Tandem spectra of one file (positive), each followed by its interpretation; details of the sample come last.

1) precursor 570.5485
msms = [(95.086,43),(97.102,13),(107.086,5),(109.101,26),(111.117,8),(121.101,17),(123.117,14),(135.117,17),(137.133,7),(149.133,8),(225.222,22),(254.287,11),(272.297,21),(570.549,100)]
By mass alone: 149.133 C11H17+, 137.133 C10H17+, 135.117 C10H15+, 123.117 C9H15+, 121.101 C9H13+, 111.117 C8H15+, 109.101 C8H13+, 107.086 C8H11+, 97.102 C7H13+, 95.086 C7H11+. Ranked ion formulas (unconfirmed): C35H72NO4+ (76% of fragment height). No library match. Retention time: 1370 s.

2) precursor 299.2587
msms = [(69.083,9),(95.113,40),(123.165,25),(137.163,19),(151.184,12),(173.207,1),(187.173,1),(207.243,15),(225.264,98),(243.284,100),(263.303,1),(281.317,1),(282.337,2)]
Ion formula C18H35O3+; adduct and structure open. A better scan would help confirm this. Some main peaks are unassigned, so the spectrum may be mixed. Retention time: 1372 s.

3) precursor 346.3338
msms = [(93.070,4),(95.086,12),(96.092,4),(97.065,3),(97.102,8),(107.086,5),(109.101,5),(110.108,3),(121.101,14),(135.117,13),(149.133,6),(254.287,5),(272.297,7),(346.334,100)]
By mass alone: 135.117 C10H15+, 121.101 C9H13+, 109.101 C8H13+, 107.086 C8H11+, 97.102 C7H13+, 97.065 C6H9O+, 95.086 C7H11+, 93.070 C7H9+. Formula: undetermined. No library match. Retention time: 1374 s.

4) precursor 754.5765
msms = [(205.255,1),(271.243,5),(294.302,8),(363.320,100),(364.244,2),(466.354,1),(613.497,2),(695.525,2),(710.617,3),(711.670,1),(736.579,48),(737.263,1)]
Ion formula C43H81NO7P+; adduct and structure open. A better scan would help confirm this. Retention time: 1375 s.

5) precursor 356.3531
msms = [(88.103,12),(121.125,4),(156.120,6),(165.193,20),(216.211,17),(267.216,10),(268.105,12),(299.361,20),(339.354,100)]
Ion formula probably C22H46NO2+. Some main peaks are unassigned, so the spectrum may be mixed. Retention time: 1375 s.

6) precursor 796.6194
msms = [(95.086,1),(97.101,2),(99.117,2),(109.101,1),(111.117,1),(146.982,81,"C2H5NaO4P+"),(184.074,2),(293.284,2),(591.573,57,"C39H75O3+"),(612.568,2),(613.555,27),(736.537,4),(737.548,100,"C41H79NaO7P+ loss of C3H9N"),(796.618,13,"C44H88NNaO7P+ precursor")]
Ion formula probably C44H88NNaO7P+. Class: Glycerophospholipids. Confidence 0.80. Retention time: 1380 s.

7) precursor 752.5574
msms = [(95.086,15,"C7H11+"),(97.065,12,"C6H9O+"),(97.101,10,"C7H13+"),(120.967,77),(121.102,12,"C9H13+"),(135.117,11,"C10H15+"),(145.998,15,"C2H6NNaO3P+"),(164.009,100,"C2H8NNaO4P+"),(184.074,13),(279.269,47,"C19H35O+"),(469.270,33,"C23H43NaO6P+"),(589.557,29,"C39H73O3+ loss of C2H7NNaO4P"),(611.539,22,"C39H72NaO3+ loss of C2H8NO4P"),(709.517,67,"C39H75NaO7P+ loss of C2H5N")]
Ion formula probably C41H80NNaO7P+. Class: Glycerophospholipids. A better scan would help confirm this. Confidence 0.90. Retention time: 1384 s.

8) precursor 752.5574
msms = [(163.981,3),(184.145,3),(185.093,1),(386.320,11),(469.371,3),(487.346,3),(512.428,1),(589.631,5),(611.646,5),(629.664,4),(709.514,92,"C39H75NaO7P+ loss of C2H5N"),(710.156,100)]
Ion formula probably C41H80NNaO7P+. Class: Glycerophospholipids. A better scan would help confirm this. Confidence 0.90. Retention time: 1385 s.

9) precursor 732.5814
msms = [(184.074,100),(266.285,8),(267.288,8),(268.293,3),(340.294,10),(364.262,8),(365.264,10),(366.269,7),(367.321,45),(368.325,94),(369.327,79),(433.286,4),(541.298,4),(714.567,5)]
Ion formula probably C41H81NO7P+. What was isolated is the M+2 isotope of that ion. Retention time: 1385 s.

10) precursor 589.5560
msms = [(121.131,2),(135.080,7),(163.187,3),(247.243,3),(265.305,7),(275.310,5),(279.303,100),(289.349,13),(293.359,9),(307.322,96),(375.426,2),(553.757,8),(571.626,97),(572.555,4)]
Ion formula probably C39H73O3+. A better scan would help confirm this. Some main peaks are unassigned, so the spectrum may be mixed. Retention time: 1388 s.

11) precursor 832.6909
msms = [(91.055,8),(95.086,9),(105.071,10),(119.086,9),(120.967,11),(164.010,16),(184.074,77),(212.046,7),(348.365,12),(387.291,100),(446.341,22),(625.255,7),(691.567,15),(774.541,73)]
By mass alone: 119.086 C9H11+, 105.071 C8H9+, 95.086 C7H11+, 91.055 C7H7+. Formula: undetermined. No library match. Retention time: 1391 s.

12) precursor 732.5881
msms = [(184.074,44,"C5H15NO4P+"),(294.318,6),(295.319,8),(336.329,6),(339.290,66,"C21H39O3+"),(340.294,100),(341.297,53),(367.322,7,"C23H43O3+"),(368.326,20),(369.329,11),(392.294,10,"C20H43NO4P+"),(393.297,15),(394.301,7),(591.572,35,"C39H75O3+ loss of C2H8NO4P")]
Ion formula probably C41H83NO7P+. Class: Glycerophospholipids. Confidence 0.81. Retention time: 1394 s.

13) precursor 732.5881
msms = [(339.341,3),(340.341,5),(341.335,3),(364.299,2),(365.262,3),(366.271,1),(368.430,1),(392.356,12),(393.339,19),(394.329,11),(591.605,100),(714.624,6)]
Ion formula probably C41H83NO7P+. A better scan would help confirm this. Retention time: 1394 s.

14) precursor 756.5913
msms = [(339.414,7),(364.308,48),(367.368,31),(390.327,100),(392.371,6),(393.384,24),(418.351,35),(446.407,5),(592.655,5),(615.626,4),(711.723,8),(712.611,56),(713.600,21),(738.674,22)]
Ion formula probably C43H83NO7P+. A better scan would help confirm this. Retention time: 1395 s.

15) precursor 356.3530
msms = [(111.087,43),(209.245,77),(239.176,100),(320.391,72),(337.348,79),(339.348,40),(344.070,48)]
Ion formula C22H46NO2+; adduct and structure open. Some main peaks are unassigned, so the spectrum may be mixed. Retention time: 1397 s.

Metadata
Organism: Homo sapiens
MS platform: LTQ Orbitrap Velos
Study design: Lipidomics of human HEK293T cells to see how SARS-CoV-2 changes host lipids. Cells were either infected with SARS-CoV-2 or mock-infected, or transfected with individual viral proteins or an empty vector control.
Strain: HEK293T
Material: cells
Time: 48 h
Title: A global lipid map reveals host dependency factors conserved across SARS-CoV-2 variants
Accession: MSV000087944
